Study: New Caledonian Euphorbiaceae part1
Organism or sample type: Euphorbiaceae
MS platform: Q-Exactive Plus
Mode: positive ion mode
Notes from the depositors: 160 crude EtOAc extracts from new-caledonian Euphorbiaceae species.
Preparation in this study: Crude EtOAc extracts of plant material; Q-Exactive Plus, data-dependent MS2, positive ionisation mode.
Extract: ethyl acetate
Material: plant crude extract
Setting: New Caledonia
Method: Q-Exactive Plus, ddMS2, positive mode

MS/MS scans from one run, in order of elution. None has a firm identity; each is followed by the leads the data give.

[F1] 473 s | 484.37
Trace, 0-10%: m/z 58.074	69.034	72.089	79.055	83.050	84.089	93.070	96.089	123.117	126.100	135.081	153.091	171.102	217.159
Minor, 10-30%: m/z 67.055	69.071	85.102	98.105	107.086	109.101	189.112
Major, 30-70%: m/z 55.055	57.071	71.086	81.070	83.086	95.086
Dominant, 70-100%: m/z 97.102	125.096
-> Fragments with one fitting formula: 135.081 C9H11O+, 125.096 C8H13O+, 123.117 C9H15+, 109.101 C8H13+, 107.086 C8H11+, 97.102 C7H13+, 95.086 C7H11+, 93.070 C7H9+, 85.102 C6H13+, 83.086 C6H11+, 81.070 C6H9+, 79.055 C6H7+, 71.086 C5H11+, 69.071 C5H9+, 69.034 C4H5O+.

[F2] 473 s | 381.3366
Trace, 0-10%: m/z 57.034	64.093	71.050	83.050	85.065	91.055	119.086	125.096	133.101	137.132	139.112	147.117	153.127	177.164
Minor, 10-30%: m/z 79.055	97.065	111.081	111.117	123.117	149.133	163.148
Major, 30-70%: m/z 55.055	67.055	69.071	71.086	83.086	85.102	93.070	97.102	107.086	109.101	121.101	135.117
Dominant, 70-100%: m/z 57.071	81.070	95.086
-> Fragments with one fitting formula: 163.148 C12H19+, 153.127 C10H17O+, 149.133 C11H17+, 139.112 C9H15O+, 137.132 C10H17+, 125.096 C8H13O+, 123.117 C9H15+, 111.117 C8H15+, 111.081 C7H11O+, 109.101 C8H13+, 107.086 C8H11+, 97.102 C7H13+, 97.065 C6H9O+, 95.086 C7H11+, 93.070 C7H9+, 85.102 C6H13+, 85.065 C5H9O+, 83.086 C6H11+, 81.070 C6H9+, 79.055 C6H7+, 71.086 C5H11+, 71.050 C4H7O+, 69.071 C5H9+.

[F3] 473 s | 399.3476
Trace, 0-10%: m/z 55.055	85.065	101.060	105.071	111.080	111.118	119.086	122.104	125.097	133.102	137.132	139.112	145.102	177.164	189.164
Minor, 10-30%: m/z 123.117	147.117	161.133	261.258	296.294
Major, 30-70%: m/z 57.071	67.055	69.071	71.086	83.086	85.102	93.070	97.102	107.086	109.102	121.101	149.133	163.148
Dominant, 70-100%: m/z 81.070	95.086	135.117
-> Fragments with one fitting formula: 161.133 C12H17+, 149.133 C11H17+, 147.117 C11H15+, 145.102 C11H13+, 139.112 C9H15O+, 137.132 C10H17+, 125.097 C8H13O+, 123.117 C9H15+, 119.086 C9H11+, 111.080 C7H11O+, 109.102 C8H13+, 107.086 C8H11+, 101.060 C5H9O2+, 97.102 C7H13+, 95.086 C7H11+, 93.070 C7H9+, 85.102 C6H13+, 85.065 C5H9O+, 83.086 C6H11+, 81.070 C6H9+.

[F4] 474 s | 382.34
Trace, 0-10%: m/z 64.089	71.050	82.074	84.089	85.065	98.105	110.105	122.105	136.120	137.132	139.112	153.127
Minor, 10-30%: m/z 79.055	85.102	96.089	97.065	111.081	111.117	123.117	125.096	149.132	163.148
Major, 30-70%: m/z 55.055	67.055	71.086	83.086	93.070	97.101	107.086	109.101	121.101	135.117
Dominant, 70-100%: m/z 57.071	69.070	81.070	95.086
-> Tentative composition C24H45O3+. The selected precursor is its M+1 isotope peak. Estimated probability 0.90.

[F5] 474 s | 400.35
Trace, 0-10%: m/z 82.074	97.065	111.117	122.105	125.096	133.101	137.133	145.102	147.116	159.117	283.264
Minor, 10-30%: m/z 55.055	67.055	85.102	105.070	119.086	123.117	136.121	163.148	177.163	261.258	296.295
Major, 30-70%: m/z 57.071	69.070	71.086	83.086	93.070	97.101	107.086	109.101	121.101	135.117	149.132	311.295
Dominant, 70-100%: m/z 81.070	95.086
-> Ion C24H47O4+, likely [M+H]+ of C24H46O4; structure open. The selected precursor is its M+1 isotope peak. Estimated probability 0.77.

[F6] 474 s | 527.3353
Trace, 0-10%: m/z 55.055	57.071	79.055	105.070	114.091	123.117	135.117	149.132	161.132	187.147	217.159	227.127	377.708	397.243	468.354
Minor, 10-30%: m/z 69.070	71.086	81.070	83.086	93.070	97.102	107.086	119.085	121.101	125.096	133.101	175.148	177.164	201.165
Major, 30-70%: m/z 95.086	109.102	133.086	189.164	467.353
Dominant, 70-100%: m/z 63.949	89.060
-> Fragments with one fitting formula: 161.132 C12H17+, 149.132 C11H17+, 125.096 C8H13O+, 123.117 C9H15+, 119.085 C9H11+, 109.102 C8H13+, 107.086 C8H11+, 105.070 C8H9+, 97.102 C7H13+, 93.070 C7H9+, 89.060 C4H9O2+, 83.086 C6H11+, 81.070 C6H9+, 79.055 C6H7+, 69.070 C5H9+. Possible markers: 89.060 (polyethylene glycol unit).

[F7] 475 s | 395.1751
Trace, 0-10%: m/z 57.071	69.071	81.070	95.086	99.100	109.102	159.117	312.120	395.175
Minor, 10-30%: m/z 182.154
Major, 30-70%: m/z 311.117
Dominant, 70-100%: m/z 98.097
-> Fragments with one fitting formula: 98.097 C6H12N+, 95.086 C7H11+, 81.070 C6H9+.

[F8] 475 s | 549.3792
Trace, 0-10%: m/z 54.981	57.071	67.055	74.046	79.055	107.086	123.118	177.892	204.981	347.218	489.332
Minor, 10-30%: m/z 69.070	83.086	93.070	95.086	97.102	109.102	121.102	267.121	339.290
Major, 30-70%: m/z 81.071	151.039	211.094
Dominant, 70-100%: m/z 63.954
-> Fragments with one fitting formula: 123.118 C9H15+, 109.102 C8H13+, 107.086 C8H11+, 95.086 C7H11+, 93.070 C7H9+, 81.071 C6H9+, 69.070 C5H9+.
